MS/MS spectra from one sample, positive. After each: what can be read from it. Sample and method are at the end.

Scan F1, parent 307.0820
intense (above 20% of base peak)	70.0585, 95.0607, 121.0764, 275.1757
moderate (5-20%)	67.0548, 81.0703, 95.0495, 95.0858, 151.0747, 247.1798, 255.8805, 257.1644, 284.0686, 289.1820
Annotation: Best ion formula, uncertain: C15H15O7+. This spectrum alone may not be enough to confirm it. RT = 4.8 min

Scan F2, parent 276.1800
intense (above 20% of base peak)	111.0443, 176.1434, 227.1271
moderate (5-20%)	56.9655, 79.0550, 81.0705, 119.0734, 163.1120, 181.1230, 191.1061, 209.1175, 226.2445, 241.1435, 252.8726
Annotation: Best ion formula, uncertain: C13H26NO5+. A better scan would help confirm this. RT = 4.8 min.
Assigned peaks: 241.1435 = C13H21O4+ (loss of H2O + NH3) | 227.1271 = C12H19O4+ (loss of CH7NO) | 209.1175 = C12H17O3+ (loss of CH9NO2) | 191.1061 = C12H15O2+ (loss of CH11NO3) | 181.1230 = C11H17O2+ (loss of C2H9NO3) | 176.1434 = C12H18N+ | 163.1120 = C11H15O+ | 111.0443 = C6H7O2+ | 81.0705 = C6H9+ | 79.0550 = C6H7+

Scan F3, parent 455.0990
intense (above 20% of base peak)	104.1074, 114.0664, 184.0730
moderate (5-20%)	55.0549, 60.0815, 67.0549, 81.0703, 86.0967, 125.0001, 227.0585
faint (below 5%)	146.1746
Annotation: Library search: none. Formula: undetermined. By mass alone: 104.1074 C5H14NO+, 86.0967 C5H12N+, 81.0703 C6H9+, 67.0549 C5H7+, 60.0815 C3H10N+, 55.0549 C4H7+. RT = 4.8 min

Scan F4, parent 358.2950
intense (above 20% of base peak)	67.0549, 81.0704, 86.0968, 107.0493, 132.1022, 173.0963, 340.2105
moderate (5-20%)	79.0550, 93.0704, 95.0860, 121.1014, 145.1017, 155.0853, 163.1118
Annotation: Best ion formula, uncertain: C20H40NO4+. A better scan would help confirm this. RT = 4.8 min.
Assigned peaks: 173.0963 = C12H13O+ | 163.1118 = C11H15O+ | 155.0853 = C12H11+ | 145.1017 = C11H13+ | 132.1022 = C6H14NO2+ | 121.1014 = C9H13+ | 107.0493 = C7H7O+ | 95.0860 = C7H11+ | 93.0704 = C7H9+ | 86.0968 = C5H12N+ | 81.0704 = C6H9+ | 79.0550 = C6H7+ | 67.0549 = C5H7+

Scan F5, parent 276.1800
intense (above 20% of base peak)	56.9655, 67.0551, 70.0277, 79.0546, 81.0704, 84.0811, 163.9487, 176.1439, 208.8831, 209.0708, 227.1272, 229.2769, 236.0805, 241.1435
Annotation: Best ion formula, uncertain: C13H26NO5+. A better scan would help confirm this. RT = 4.8 min.
Assigned peaks: 241.1435 = C13H21O4+ (loss of H2O + NH3) | 227.1272 = C12H19O4+ (loss of CH7NO) | 176.1439 = C12H18N+ | 84.0811 = C5H10N+ | 81.0704 = C6H9+ | 79.0546 = C6H7+ | 70.0277 = C3H4NO+ | 67.0551 = C5H7+

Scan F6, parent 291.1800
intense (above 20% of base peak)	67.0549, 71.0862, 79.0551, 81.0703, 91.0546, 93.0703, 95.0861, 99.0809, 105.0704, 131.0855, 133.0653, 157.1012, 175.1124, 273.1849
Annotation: Ion C14H27O6+, likely [M+H]+ of C14H26O6; structure open. A better scan would help confirm this. RT = 4.8 min.
Assigned peaks: 175.1124 = C12H15O+ | 157.1012 = C12H13+ | 133.0653 = C9H9O+ | 131.0855 = C10H11+ | 105.0704 = C8H9+ | 99.0809 = C6H11O+ | 95.0861 = C7H11+ | 93.0703 = C7H9+ | 91.0546 = C7H7+ | 81.0703 = C6H9+ | 79.0551 = C6H7+ | 71.0862 = C5H11+ | 67.0549 = C5H7+
Possible structures for C14H26O6 [M+H]+ (probability): 6-[2-(2-butoxyethoxy)ethoxy]-6-oxohexanoic acid, CCCCOCCOCCOC(=O)CCCCC(=O)O 0.33 | none of these 0.67

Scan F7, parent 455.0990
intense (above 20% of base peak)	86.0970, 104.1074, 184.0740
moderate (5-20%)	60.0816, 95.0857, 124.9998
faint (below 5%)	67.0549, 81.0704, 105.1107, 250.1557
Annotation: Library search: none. Formula: undetermined. By mass alone: 104.1074 C5H14NO+, 95.0857 C7H11+, 86.0970 C5H12N+, 60.0816 C3H10N+. RT = 4.8 min

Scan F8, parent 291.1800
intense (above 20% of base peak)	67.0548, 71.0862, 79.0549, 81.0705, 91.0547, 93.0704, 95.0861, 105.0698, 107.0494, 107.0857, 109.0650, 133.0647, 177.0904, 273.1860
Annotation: Ion C14H27O6+, likely [M+H]+ of C14H26O6; structure open. A better scan would help confirm this. RT = 4.8 min.
Assigned peaks: 177.0904 = C11H13O2+ | 133.0647 = C9H9O+ | 109.0650 = C7H9O+ | 107.0857 = C8H11+ | 107.0494 = C7H7O+ | 105.0698 = C8H9+ | 95.0861 = C7H11+ | 93.0704 = C7H9+ | 91.0547 = C7H7+ | 81.0705 = C6H9+ | 79.0549 = C6H7+ | 71.0862 = C5H11+ | 67.0548 = C5H7+
Possible structures for C14H26O6 [M+H]+ (probability): 6-[2-(2-butoxyethoxy)ethoxy]-6-oxohexanoic acid, CCCCOCCOCCOC(=O)CCCCC(=O)O 0.38 | none of these 0.62

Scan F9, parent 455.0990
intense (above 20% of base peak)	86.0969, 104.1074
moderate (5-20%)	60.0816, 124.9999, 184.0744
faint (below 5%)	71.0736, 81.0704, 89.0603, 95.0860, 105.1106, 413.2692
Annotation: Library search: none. Formula: undetermined. By mass alone: 104.1074 C5H14NO+, 86.0969 C5H12N+, 60.0816 C3H10N+. RT = 4.8 min

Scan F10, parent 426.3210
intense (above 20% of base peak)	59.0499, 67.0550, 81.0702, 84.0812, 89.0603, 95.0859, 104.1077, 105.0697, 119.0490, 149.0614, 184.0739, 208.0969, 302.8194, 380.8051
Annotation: Best ion formula, uncertain: C24H44NO5+. A better scan would help confirm this. RT = 4.8 min.
Assigned peaks: 208.0969 = C11H14NO3+ | 149.0614 = C9H9O2+ | 119.0490 = C8H7O+ | 105.0697 = C8H9+ | 104.1077 = C5H14NO+ | 95.0859 = C7H11+ | 84.0812 = C5H10N+ | 81.0702 = C6H9+ | 67.0550 = C5H7+ | 59.0499 = C3H7O+
Possible structures for C24H40O5 [M+NH4]+ (probability): Muricholic acid, CC(CCC(=O)O)C1CCC2C3C(O)C(O)C4CC(O)CCC4(C)C3CCC12C 0.10 | none of these 0.90

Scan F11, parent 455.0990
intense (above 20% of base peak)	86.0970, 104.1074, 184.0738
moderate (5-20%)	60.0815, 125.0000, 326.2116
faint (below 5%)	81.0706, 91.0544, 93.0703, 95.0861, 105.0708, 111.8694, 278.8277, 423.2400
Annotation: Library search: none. Formula: undetermined. By mass alone: 104.1074 C5H14NO+, 86.0970 C5H12N+, 60.0815 C3H10N+. RT = 4.8 min

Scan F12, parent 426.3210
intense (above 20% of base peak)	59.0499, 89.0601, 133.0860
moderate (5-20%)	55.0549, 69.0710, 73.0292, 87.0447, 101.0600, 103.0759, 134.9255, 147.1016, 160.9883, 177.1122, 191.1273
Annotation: Best ion formula, uncertain: C24H44NO5+. RT = 4.9 min.
Assigned peaks: 191.1273 = C9H19O4+ | 147.1016 = C7H15O3+ | 103.0759 = C5H11O2+ | 101.0600 = C5H9O2+ | 87.0447 = C4H7O2+ | 73.0292 = C3H5O2+ | 69.0710 = C5H9+ | 59.0499 = C3H7O+ | 55.0549 = C4H7+

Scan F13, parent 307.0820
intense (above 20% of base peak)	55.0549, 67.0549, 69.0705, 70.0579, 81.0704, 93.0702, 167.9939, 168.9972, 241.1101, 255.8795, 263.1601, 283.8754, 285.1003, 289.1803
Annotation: Best ion formula, uncertain: C16H11N4O3+. This spectrum alone may not be enough to confirm it. RT = 4.9 min

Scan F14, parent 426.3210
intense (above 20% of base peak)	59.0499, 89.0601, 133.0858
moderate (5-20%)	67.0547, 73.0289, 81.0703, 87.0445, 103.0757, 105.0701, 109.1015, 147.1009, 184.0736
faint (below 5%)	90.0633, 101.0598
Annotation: Best ion formula, uncertain: C24H44NO5+. RT = 4.9 min.
Assigned peaks: 147.1009 = C7H15O3+ | 109.1015 = C8H13+ | 105.0701 = C8H9+ | 103.0757 = C5H11O2+ | 101.0598 = C5H9O2+ | 87.0445 = C4H7O2+ | 81.0703 = C6H9+ | 73.0289 = C3H5O2+ | 67.0547 = C5H7+ | 59.0499 = C3H7O+

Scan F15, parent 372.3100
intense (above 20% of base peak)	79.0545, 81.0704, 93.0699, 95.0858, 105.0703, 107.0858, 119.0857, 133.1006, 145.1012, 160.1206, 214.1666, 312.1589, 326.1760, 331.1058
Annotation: Best ion formula, uncertain: C21H42NO4+. RT = 4.9 min.
Assigned peaks: 145.1012 = C11H13+ | 133.1006 = C10H13+ | 119.0857 = C9H11+ | 107.0858 = C8H11+ | 105.0703 = C8H9+ | 95.0858 = C7H11+ | 93.0699 = C7H9+ | 81.0704 = C6H9+ | 79.0545 = C6H7+

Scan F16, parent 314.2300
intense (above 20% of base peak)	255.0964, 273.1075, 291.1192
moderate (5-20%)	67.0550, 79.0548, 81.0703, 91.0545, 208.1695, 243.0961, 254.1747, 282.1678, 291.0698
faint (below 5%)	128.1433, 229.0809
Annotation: Best ion formula, uncertain: C17H32NO4+. A better scan would help confirm this. Some main peaks are unassigned, so the spectrum may be mixed. RT = 4.9 min

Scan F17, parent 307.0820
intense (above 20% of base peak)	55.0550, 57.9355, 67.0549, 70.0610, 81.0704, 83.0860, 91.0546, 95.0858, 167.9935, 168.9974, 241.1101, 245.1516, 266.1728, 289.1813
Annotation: Best ion formula, uncertain: C16H11N4O3+. This spectrum alone may not be enough to confirm it. RT = 4.9 min

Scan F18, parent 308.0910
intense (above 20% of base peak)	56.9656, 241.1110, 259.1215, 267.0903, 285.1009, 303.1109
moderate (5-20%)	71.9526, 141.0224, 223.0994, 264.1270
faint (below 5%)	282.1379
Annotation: Reads as metal adduct ion. RT = 4.9 min

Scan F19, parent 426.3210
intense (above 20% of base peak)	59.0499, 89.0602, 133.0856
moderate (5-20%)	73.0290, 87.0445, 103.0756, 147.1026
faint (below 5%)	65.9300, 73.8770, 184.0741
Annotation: Best ion formula, uncertain: C24H44NO5+. RT = 4.9 min.
Assigned peaks: 147.1026 = C7H15O3+ | 103.0756 = C5H11O2+ | 87.0445 = C4H7O2+ | 73.0290 = C3H5O2+ | 59.0499 = C3H7O+

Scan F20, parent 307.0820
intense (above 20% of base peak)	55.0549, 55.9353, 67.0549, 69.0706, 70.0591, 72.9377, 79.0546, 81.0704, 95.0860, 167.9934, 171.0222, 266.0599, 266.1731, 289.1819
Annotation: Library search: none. Formula: undetermined. By mass alone: 95.0860 C7H11+, 81.0704 C6H9+, 79.0546 C6H7+, 69.0706 C5H9+, 67.0549 C5H7+, 55.0549 C4H7+. RT = 4.9 min

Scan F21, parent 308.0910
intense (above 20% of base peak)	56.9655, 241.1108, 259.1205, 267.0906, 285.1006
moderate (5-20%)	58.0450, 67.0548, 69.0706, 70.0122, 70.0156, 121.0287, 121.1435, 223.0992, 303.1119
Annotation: Reads as metal adduct ion. RT = 4.9 min

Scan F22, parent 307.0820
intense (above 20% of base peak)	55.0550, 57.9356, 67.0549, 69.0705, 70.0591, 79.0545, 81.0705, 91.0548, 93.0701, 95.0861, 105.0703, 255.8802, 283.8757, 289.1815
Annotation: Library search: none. Formula: undetermined. By mass alone: 105.0703 C8H9+, 95.0861 C7H11+, 93.0701 C7H9+, 91.0548 C7H7+, 81.0705 C6H9+, 79.0545 C6H7+, 69.0705 C5H9+, 67.0549 C5H7+, 55.0550 C4H7+. RT = 4.9 min

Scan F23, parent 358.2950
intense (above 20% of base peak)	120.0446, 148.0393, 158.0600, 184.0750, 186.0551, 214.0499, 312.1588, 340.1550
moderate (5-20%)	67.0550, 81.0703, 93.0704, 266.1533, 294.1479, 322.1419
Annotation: Best ion formula, uncertain: C20H40NO4+. A better scan would help confirm this. RT = 5.0 min

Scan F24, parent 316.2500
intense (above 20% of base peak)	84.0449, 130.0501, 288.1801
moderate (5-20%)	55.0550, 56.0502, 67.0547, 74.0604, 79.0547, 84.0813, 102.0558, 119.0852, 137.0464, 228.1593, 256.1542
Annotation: Best ion formula, uncertain: C17H34NO4+. A better scan would help confirm this. RT = 5.0 min.
Assigned peaks: 228.1593 = C12H22NO3+ (loss of C5H12O) | 130.0501 = C5H8NO3+ | 119.0852 = C9H11+ | 102.0558 = C4H8NO2+ | 84.0813 = C5H10N+ | 84.0449 = C4H6NO+ | 79.0547 = C6H7+ | 74.0604 = C3H8NO+ | 67.0547 = C5H7+ | 56.0502 = C3H6N+ | 55.0550 = C4H7+

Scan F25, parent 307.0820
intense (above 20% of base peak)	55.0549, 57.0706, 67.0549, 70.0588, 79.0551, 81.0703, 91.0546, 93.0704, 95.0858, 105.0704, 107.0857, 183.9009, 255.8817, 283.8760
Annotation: Best ion formula, uncertain: C16H11N4O3+. This spectrum alone may not be enough to confirm it. RT = 5.0 min

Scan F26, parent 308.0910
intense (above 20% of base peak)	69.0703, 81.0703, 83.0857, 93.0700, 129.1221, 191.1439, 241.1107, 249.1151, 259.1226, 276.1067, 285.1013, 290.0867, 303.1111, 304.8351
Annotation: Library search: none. Formula: undetermined. By mass alone: 93.0700 C7H9+, 83.0857 C6H11+, 81.0703 C6H9+, 69.0703 C5H9+. RT = 5.0 min

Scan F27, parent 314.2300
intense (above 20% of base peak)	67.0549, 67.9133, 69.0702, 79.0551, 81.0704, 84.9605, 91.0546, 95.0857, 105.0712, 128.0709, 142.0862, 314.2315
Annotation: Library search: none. Tentative formulas, best first: C17H32NO4+, score 0.33. By mass alone: 105.0712 C8H9+, 95.0857 C7H11+, 91.0546 C7H7+, 81.0704 C6H9+, 79.0551 C6H7+, 69.0702 C5H9+, 67.0549 C5H7+. RT = 5.0 min

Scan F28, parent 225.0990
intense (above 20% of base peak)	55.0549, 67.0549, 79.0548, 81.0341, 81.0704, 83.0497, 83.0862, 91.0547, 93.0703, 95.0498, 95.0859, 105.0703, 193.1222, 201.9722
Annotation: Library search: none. Formula: undetermined. By mass alone: 105.0703 C8H9+, 95.0859 C7H11+, 93.0703 C7H9+, 91.0547 C7H7+, 83.0862 C6H11+, 81.0704 C6H9+, 79.0548 C6H7+, 67.0549 C5H7+, 55.0549 C4H7+. RT = 5.0 min

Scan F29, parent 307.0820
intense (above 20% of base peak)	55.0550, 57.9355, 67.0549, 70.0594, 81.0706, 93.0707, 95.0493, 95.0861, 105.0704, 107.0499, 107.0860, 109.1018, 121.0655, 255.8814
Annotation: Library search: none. Formula: undetermined. By mass alone: 109.1018 C8H13+, 107.0860 C8H11+, 105.0704 C8H9+, 95.0861 C7H11+, 93.0707 C7H9+, 81.0706 C6H9+, 67.0549 C5H7+, 55.0550 C4H7+. RT = 5.0 min

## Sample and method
Organism or sample type: Papio
MS platform: Q Exactive
Preparation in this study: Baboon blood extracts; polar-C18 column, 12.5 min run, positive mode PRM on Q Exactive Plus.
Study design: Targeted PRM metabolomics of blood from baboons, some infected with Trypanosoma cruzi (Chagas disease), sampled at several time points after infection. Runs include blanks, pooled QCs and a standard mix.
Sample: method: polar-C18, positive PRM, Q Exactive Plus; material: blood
Data set: Massive UTEP BB Pos PRM 04192019
